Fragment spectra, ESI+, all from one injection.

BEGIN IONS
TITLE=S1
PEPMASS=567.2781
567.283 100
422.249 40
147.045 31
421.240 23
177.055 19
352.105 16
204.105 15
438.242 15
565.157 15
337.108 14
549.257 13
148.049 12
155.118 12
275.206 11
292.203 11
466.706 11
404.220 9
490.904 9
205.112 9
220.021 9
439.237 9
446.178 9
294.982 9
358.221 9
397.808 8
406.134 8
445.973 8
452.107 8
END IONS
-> Best ion formula, uncertain: C30H39N4O7+. A better scan would help confirm this. Estimated probability 0.76. Observed at 3.0 min.

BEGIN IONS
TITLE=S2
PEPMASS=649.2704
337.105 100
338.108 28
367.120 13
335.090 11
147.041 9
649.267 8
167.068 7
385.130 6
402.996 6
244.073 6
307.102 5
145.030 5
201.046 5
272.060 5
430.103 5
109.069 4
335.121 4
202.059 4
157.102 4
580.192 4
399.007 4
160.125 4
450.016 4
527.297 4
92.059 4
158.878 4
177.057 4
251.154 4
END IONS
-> Best ion formula, uncertain: C35H41N2O10+. A better scan would help confirm this. Estimated probability 0.77. Observed at 3.8 min.

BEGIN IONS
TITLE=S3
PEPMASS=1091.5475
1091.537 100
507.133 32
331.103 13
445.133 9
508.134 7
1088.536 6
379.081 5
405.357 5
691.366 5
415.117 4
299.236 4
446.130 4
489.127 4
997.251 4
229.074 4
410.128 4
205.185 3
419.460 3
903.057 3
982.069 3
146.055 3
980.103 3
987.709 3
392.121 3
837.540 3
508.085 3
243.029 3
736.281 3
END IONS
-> [M+Na]+ of C54H84O21; a weak lead is Soyasaponin bg, CC1=C(O)C(=O)CC(OC2CC(C)(C)CC3C4=CCC5C6(C)CCC(OC7OC(C(=O)O)C(O)C(O)C7OC7OC(CO)C(O)C(O)C7OC7OC(C)C(O)C(O)C7O)C(C)(CO)C6CCC5(C)C4(C)CCC23C)O1 or something close to it. Estimated probability 0.51. Observed at 4.9 min.
Structure candidates for C54H84O21 [M+Na]+, most likely first: Soyasaponin bg, CC1=C(O)C(=O)CC(OC2CC(C)(C)CC3C4=CCC5C6(C)CCC(OC7OC(C(=O)O)C(O)C(O)C7OC7OC(CO)C(O)C(O)C7OC7OC(C)C(O)C(O)C7O)C(C)(CO)C6CCC5(C)C4(C)CCC23C)O1 0.51; something else 0.49

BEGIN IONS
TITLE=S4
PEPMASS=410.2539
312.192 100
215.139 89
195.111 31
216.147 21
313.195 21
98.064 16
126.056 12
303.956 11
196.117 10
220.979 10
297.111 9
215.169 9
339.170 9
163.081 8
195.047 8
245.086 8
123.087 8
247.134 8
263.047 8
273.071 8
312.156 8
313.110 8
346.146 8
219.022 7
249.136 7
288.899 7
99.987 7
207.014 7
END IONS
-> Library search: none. No formula scored well. Small ions: 126.056 C6H8NO2+. Observed at 1.7 min.

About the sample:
Source: Homo sapiens
Acquired on: impact
Extract: ethanol-water (9:1)
Time: day 6
Clinical group: healthy
Method: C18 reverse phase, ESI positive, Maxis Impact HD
Material: feces
Title: Malawi Legume Study
Tags: Stool, metabolomics
